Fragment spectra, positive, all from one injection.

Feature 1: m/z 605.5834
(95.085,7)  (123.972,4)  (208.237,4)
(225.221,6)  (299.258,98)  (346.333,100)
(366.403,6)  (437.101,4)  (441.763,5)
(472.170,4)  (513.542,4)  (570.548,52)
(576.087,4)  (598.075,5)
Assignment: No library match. No confident formula. Losses from the precursor: H2O + NH3 to 570.548. Small ions: 95.085 C7H11+. RT = 1361 s

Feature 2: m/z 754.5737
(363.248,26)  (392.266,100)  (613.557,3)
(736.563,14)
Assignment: Tentative composition C43H81NO7P+. A better scan would help confirm this. RT = 1357 s

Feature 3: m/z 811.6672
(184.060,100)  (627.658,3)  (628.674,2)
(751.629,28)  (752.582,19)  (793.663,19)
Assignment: Tentative composition C47H92N2O6P+. RT = 1361 s

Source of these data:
Mass spectrometer: LTQ Velos ETD
Sample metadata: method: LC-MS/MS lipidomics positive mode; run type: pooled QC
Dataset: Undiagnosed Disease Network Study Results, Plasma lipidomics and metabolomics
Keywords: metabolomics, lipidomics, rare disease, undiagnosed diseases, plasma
